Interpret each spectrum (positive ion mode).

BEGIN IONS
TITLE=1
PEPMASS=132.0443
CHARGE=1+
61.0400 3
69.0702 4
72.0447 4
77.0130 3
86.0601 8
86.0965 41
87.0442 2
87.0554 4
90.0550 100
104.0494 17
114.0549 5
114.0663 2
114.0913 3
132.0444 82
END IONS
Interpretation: Composition C8H6NO+; not identified further. This ion alone may not settle the call. Elutes at 42 s.

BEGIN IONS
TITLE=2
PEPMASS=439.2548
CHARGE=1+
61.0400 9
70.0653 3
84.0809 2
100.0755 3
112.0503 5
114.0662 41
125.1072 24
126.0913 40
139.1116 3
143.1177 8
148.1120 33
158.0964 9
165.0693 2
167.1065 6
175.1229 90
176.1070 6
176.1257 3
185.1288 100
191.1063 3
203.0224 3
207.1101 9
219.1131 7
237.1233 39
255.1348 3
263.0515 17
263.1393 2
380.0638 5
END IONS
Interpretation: Fragments with one fitting formula: 158.0964 C11H12N+, 148.1120 C10H14N+, 143.1177 C7H15N2O+, 126.0913 C7H12NO+, 125.1072 C7H13N2+, 114.0662 C4H8N3O+, 112.0503 C4H6N3O+. Ranked ion formulas (unconfirmed): C21H35N4O6+ 0.31. Elutes at 41 s.

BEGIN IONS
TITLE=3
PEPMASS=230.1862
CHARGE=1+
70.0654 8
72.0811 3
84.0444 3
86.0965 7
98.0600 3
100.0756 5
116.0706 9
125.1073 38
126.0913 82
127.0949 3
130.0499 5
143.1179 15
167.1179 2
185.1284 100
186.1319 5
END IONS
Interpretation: Best ion formula, uncertain: C11H24N3O2+. Estimated probability 0.81. Elutes at 42 s.
Peak formulas, by exact mass: 185.1284 = C9H17N2O2+ loss of C2H7N; 143.1179 = C7H15N2O+ loss of C4H9NO; 126.0913 = C7H12NO+ loss of C4H12N2O; 125.1073 = C7H13N2+ loss of C4H11NO2; 116.0706 = C5H10NO2+ loss of C6H14N2; 100.0756 = C5H10NO+ loss of C6H14N2O; 86.0965 = C5H12N+ loss of C6H12N2O2; 70.0654 = C4H8N+ loss of C7H16N2O2

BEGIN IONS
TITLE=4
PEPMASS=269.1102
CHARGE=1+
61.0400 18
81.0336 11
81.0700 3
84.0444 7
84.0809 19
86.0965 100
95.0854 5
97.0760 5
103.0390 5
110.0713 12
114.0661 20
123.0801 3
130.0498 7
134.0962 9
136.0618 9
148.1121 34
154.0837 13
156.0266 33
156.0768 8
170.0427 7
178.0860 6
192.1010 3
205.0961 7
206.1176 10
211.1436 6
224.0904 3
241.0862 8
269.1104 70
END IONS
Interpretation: Ion C10H18N2NaO5+, likely [M+Na]+ of C10H18N2O5; structure open. This ion alone may not settle the call. Estimated probability 0.89. Elutes at 40 s.
Peak formulas, by exact mass: 269.1104 = C10H18N2NaO5+ (precursor); 178.0860 = C10H12NO2+ loss of H6NNaO3; 170.0427 = C5H9NNaO4+ loss of C5H9NO; 156.0266 = C4H7NNaO4+ loss of C6H11NO; 154.0837 = C6H13NNaO2+ loss of C4H5NO3; 134.0962 = C9H12N+ loss of CH6NNaO5; 130.0498 = C5H8NO3+ loss of C5H10NNaO2; 103.0390 = C4H7O3+ loss of C6H11N2NaO2; 97.0760 = C5H9N2+ loss of C5H9NaO5; 95.0854 = C7H11+ loss of C3H7N2NaO5; 86.0965 = C5H12N+ loss of C5H6NNaO5; 84.0809 = C5H10N+ loss of C5H8NNaO5; 84.0444 = C4H6NO+ loss of C6H12NNaO4; 81.0336 = C5H5O+ loss of C5H13N2NaO4

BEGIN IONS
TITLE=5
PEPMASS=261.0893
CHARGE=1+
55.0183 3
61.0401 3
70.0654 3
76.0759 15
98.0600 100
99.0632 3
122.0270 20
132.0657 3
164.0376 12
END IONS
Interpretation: Ion C10H17N2O4S+, likely [M+H]+ of C10H16N2O4S; structure open. Estimated probability 0.80. Elutes at 42 s.
Peak formulas, by exact mass: 164.0376 = C5H10NO3S+ loss of C5H7NO; 122.0270 = C3H8NO2S+ loss of C7H9NO2; 98.0600 = C5H8NO+ loss of C5H9NO3S; 76.0759 = C3H10NO+ loss of C7H7NO3S

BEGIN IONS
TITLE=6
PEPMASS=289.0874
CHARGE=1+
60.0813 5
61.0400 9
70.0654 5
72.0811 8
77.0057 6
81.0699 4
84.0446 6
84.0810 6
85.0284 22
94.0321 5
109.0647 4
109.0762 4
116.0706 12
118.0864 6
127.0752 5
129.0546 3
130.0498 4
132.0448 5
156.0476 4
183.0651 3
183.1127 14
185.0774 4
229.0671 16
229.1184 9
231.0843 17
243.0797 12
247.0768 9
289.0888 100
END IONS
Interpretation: Neutral losses: C2H2O to 247.0768, C2H4O2 to 229.0671. Fragments with one fitting formula: 129.0546 C6H9O3+, 127.0752 C7H11O2+, 109.0647 C7H9O+, 85.0284 C4H5O2+, 84.0810 C5H10N+, 84.0446 C4H6NO+, 81.0699 C6H9+, 72.0811 C4H10N+, 70.0654 C4H8N+, 60.0813 C3H10N+. Commonly read as 85.0284 (the acylcarnitine marker), 84.0810 (lysine or pipecolate immonium), 84.0446 (glutamate or glutamine fragment), though other structures fit. Elutes at 41 s.

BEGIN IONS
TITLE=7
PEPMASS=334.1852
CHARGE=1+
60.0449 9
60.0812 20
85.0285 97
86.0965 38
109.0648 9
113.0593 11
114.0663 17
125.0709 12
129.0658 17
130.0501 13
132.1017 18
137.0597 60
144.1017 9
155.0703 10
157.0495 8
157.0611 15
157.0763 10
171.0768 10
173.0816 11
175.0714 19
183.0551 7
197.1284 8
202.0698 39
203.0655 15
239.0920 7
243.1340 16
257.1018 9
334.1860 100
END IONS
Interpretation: Likely the lipid CAR 8:1;O3 (C15H27NO7, [M+H]+). Estimated probability 0.77. Elutes at 41 s.
Peak formulas, by exact mass: 334.1860 = C15H28NO7+ (precursor); 257.1018 = C12H17O6+ loss of C3H11NO; 239.0920 = C12H15O5+ loss of C3H13NO2; 173.0816 = C8H13O4+ loss of C7H15NO3; 157.0495 = C7H9O4+ loss of C8H19NO3; 155.0703 = C8H11O3+ loss of C7H17NO4; 144.1017 = C7H14NO2+ loss of C8H14O5; 137.0597 = C8H9O2+ loss of C7H19NO5; 132.1017 = C6H14NO2+; 130.0501 = C5H8NO3+; 113.0593 = C6H9O2+; 109.0648 = C7H9O+; 86.0965 = C5H12N+; 85.0285 = C4H5O2+; 60.0812 = C3H10N+; 60.0449 = C2H6NO+

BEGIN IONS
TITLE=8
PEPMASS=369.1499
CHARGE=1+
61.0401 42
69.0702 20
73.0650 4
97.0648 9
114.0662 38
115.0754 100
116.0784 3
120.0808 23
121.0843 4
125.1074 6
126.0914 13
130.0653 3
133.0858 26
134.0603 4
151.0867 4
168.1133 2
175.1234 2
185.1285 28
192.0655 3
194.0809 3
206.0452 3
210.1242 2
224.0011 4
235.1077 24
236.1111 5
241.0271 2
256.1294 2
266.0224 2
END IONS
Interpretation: Fragments with one fitting formula: 133.0858 C6H13O3+, 126.0914 C7H12NO+, 125.1074 C7H13N2+, 120.0808 C8H10N+, 115.0754 C6H11O2+, 114.0662 C4H8N3O+, 97.0648 C6H9O+, 69.0702 C5H9+. Commonly read as 133.0858 (polyethylene glycol unit), 120.0808 (phenylalanine immonium), though other structures fit. Elutes at 43 s.

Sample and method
Organism: Homo sapiens
Mass spectrometer: Q Exactive
Study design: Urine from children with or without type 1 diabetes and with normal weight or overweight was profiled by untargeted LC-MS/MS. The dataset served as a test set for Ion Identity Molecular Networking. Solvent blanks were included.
Material: urine
Clinical group: no diabetes, overweight
Method: C18 RP-UHPLC, positive mode, Q Exactive
Data set: IIN - Seed Urine Data
